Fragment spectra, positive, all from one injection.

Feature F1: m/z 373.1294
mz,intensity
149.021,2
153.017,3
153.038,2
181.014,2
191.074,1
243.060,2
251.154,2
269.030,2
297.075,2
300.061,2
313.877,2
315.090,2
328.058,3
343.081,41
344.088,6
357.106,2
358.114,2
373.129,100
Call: Fragment formulas: 343.081 C18H15O7+, 181.014 C8H5O5+, 153.017 C7H5O4+, 149.021 C8H5O3+. Ion C20H21O7+, likely [M+H]+ of C20H20O7; structure open. Likely class: Flavonoids. Retention time: 269 s.

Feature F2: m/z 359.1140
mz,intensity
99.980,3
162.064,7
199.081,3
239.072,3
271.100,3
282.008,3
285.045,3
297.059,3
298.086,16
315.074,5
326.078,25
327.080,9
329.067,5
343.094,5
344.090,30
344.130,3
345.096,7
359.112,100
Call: Ion C19H19O7+, likely [M+H]+ of C19H18O7; structure open. Likely class: Flavonoids. Retention time: 241 s.
Chance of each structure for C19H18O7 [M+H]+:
4-(3-hydroxy-4-methoxyphenyl)-5,6,7-trimethoxychromen-2-one, COc1ccc(-c2cc(=O)oc3cc(OC)c(OC)c(OC)c23)cc1O (0.10)
3'-Hydroxy-4',5',7,8-tetramethoxyflavone, COc1cc(-c2cc(=O)c3ccc(OC)c(OC)c3o2)cc(O)c1OC (0.08)
8-Hydroxy-5,7,3',4'-tetramethoxy-4-phenylcoumarin, COc1ccc(-c2cc(=O)oc3c(O)c(OC)cc(OC)c23)cc1OC (0.04)
4-(4-hydroxy-3-methoxyphenyl)-5,6,7-trimethoxychromen-2-one, COc1cc(-c2cc(=O)oc3cc(OC)c(OC)c(OC)c23)ccc1O (0.03)
COc1cccc(-c2oc3c(OC)c(OC)ccc3c(=O)c2O)c1OC (0.03)
something else (0.72)

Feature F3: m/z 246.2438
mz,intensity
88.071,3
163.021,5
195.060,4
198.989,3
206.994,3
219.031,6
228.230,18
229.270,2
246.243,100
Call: Ion C14H32NO2+, likely [M+H]+ of C14H31NO2; structure open. Retention time: 252 s.

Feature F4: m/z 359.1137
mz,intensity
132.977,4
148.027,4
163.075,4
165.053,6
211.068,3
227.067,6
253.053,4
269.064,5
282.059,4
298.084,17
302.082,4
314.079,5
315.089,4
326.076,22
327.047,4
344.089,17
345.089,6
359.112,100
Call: Fragment formulas: 269.064 C12H13O7+, 165.053 C9H9O3+, 163.075 C10H11O2+, 132.977 C3HO6+. Ion C19H19O7+, likely [M+H]+ of C19H18O7; structure open. Likely class: Flavonoids. Retention time: 243 s.

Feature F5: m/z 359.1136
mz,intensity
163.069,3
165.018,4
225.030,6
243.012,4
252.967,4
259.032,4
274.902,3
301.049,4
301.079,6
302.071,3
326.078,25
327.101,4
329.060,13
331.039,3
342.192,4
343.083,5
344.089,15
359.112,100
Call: Best ion formula, uncertain: C19H19O7+. Retention time: 249 s.

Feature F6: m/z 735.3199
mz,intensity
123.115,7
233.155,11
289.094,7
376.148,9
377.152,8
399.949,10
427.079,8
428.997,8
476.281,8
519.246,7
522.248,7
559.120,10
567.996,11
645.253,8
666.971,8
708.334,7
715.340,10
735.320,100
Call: Best ion formula, uncertain: C37H44N8NaO7+. This scan alone may not settle the call. Retention time: 237 s.

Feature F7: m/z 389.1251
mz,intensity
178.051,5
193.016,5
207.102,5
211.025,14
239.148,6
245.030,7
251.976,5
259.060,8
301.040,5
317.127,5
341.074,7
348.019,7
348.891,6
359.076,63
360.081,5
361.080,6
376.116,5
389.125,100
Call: Ion C20H21O8+, likely [M+H]+ of C20H20O8; structure open. This scan alone may not settle the call. Retention time: 275 s.
Chance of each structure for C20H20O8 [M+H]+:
3'-Demethylnobiletin, COc1ccc(-c2cc(=O)c3c(OC)c(OC)c(OC)c(OC)c3o2)cc1O (0.11)
4'-hydroxy-3',5,6,7,8-pentamethoxyflavone, COc1cc(-c2cc(=O)c3c(OC)c(OC)c(OC)c(OC)c3o2)ccc1O (0.05)
something else (0.84)

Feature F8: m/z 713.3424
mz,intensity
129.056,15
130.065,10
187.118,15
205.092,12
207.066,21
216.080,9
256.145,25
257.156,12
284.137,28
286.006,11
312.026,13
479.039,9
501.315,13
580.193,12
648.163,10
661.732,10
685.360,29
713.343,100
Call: Ion C37H45N8O7+, likely [M+H]+ of C37H44N8O7; structure open. Likely class: Carboxylic acids and derivatives. This scan alone may not settle the call. Retention time: 237 s.
Chance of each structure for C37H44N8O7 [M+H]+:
CC1NC(=O)CNC(=O)CNC(=O)C(Cc2ccccc2)NC(=O)C(Cc2c[nH]c3ccccc23)NC(=O)C2CCCN2C(=O)C2CCCN2C1=O (in silico) (0.19)
something else (0.81)

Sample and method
Species: Citrus sinensis
MS platform: maXis 4G
Extract: ethanol (100%)
Material: leaf
Study: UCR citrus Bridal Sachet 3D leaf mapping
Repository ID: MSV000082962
